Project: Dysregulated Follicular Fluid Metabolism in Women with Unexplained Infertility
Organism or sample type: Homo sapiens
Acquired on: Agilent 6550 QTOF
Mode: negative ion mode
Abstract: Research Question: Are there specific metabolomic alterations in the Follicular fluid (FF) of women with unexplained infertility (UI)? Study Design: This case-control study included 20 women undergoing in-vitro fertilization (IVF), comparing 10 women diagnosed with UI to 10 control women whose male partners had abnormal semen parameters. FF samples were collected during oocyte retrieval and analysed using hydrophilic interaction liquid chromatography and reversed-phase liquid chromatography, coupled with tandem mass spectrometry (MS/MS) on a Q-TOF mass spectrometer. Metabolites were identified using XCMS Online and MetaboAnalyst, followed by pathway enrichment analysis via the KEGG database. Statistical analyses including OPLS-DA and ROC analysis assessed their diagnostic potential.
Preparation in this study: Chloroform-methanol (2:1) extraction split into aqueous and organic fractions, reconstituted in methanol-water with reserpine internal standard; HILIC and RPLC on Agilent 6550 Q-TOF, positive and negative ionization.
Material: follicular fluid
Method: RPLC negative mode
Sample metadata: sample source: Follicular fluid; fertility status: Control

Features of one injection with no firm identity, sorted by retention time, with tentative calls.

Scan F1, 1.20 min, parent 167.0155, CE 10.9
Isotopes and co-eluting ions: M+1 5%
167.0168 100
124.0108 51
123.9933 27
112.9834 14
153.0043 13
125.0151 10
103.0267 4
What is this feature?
Mass differences fit HNCO to 124.0108, 3 H2O to 112.9834.

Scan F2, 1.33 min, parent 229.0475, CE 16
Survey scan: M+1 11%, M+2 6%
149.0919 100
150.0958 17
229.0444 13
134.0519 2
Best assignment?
Mass differences fit SO3 to 149.0919.

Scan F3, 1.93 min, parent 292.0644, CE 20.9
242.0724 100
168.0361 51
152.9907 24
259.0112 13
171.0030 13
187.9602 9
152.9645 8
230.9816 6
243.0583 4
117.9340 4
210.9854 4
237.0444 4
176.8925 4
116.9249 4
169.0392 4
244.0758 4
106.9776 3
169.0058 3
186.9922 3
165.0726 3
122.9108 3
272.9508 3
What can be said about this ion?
Ranked ion formulas (unconfirmed): C14H15ClN3S-, score 0.12.

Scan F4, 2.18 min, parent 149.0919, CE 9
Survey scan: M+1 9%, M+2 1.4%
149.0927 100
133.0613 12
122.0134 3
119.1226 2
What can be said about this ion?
Ion formula probably C5H13N2O3-.
Peak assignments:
149.0927 C5H13N2O3- (precursor)
133.0613 C4H9N2O3-

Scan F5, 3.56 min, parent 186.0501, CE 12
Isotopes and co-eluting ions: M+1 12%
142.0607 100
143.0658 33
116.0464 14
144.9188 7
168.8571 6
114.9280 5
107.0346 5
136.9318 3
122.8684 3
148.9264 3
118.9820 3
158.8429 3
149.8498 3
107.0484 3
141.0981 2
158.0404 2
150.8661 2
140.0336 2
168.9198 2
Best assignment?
Mass differences fit CO2 to 142.0607.

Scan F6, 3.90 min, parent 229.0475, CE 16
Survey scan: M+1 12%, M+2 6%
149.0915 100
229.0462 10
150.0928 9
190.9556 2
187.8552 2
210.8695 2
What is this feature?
Mass differences fit SO3 to 149.0915.

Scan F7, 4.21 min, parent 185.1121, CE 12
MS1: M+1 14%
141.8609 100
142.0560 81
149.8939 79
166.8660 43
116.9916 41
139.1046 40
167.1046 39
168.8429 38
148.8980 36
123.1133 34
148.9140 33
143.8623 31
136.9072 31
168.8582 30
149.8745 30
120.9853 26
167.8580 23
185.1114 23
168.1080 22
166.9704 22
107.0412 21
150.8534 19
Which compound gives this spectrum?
Unassigned.

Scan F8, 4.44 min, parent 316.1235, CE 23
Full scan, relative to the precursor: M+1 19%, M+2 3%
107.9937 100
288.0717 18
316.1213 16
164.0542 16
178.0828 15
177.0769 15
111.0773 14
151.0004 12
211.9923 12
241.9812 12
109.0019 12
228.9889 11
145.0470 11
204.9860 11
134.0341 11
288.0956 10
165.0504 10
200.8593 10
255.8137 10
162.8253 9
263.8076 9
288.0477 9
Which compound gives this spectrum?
No annotation.

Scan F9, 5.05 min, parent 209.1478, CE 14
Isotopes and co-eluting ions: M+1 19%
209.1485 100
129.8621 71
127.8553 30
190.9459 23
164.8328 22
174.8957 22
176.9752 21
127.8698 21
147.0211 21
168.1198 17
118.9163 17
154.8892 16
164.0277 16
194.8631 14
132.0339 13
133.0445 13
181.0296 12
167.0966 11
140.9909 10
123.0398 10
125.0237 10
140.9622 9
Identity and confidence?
Unknown.

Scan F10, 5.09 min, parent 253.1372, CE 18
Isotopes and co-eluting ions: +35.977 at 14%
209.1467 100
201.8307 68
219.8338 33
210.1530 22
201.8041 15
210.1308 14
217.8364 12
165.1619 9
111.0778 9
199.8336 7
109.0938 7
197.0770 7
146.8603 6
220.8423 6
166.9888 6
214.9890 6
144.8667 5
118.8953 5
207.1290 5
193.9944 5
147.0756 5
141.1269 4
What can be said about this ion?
Mass differences fit HNCO to 210.1308, CO2 to 209.1467.

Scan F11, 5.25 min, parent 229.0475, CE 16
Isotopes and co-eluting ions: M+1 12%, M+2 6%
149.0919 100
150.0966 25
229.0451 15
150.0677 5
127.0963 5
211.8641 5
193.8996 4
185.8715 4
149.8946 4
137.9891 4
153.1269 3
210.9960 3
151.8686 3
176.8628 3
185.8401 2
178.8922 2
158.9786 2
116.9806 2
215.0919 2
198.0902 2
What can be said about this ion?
Mass differences fit SO3 to 149.0919.

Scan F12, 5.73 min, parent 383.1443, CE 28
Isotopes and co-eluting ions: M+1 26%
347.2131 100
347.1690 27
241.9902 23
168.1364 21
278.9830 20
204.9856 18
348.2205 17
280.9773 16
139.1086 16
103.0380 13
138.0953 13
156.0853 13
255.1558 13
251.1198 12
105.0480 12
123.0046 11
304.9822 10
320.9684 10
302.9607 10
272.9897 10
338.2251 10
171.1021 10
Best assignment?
Mass differences fit HCl to 347.1690.

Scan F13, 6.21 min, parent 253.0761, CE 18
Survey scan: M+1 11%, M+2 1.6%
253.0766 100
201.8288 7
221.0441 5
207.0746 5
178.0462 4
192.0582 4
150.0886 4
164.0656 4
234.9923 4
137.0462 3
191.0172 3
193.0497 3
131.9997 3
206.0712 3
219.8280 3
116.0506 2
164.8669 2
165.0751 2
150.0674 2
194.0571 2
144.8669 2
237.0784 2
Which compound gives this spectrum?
Unassigned.

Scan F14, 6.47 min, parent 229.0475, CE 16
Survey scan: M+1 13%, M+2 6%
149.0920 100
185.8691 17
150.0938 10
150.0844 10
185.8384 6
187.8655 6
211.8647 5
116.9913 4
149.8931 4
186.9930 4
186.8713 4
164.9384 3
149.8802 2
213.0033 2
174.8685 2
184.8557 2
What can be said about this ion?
Mass differences fit SO3 to 149.0920.

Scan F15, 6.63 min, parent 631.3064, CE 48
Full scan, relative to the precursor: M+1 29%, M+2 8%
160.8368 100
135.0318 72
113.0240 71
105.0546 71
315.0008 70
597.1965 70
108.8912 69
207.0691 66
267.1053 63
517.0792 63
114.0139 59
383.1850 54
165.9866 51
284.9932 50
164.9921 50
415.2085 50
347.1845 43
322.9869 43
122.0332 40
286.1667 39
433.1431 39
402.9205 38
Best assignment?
Unassigned.

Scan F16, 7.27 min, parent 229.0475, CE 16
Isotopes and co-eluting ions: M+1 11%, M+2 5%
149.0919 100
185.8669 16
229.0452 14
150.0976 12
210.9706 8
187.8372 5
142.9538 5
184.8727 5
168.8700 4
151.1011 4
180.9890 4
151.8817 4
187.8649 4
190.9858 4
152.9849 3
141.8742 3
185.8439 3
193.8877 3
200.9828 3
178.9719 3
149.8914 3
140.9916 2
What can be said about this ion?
Mass differences fit SO3 to 149.0919.

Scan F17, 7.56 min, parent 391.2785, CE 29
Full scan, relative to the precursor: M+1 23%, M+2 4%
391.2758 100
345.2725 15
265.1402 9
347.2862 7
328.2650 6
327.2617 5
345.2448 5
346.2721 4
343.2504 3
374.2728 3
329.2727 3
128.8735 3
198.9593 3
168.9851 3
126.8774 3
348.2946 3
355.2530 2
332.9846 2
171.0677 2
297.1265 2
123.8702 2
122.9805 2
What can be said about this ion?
Mass differences fit CH2O2 to 345.2725, CH2O2 + H2O to 327.2617.

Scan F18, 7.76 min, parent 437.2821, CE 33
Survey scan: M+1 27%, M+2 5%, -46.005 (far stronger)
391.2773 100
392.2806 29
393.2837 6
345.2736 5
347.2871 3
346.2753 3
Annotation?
Ranked ion formulas (unconfirmed): C20H41N2O8-, score 0.31. Mass differences fit CH2O2 to 391.2773.

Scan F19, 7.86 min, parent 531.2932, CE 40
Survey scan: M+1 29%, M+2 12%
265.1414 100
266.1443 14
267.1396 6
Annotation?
Ion formula probably C30H43O8-.
Peak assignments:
265.1414 C15H21O4-

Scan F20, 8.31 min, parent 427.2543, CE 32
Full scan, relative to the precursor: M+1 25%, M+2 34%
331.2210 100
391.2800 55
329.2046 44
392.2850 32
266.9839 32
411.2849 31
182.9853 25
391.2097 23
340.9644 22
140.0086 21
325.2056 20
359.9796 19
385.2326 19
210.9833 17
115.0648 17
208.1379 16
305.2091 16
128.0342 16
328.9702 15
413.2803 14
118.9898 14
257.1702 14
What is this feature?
No confident match or formula.

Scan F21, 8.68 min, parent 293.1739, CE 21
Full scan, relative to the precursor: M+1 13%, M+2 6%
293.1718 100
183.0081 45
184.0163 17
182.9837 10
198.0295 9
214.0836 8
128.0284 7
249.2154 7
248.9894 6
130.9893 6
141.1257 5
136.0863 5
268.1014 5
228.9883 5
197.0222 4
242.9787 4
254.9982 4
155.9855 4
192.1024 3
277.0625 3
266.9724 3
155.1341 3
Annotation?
Ion formula probably C17H25O4-.

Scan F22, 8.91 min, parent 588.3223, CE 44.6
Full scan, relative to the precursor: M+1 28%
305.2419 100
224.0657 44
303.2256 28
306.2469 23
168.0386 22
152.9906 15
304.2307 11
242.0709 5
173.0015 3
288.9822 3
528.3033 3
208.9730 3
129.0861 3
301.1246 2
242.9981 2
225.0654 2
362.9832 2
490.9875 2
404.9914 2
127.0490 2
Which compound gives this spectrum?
Ion formula probably C27H52NNaO9P-. This ion alone may not settle the call.
Peak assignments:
305.2419 C18H34NaO2-
224.0657 C5H16NNaO5P-
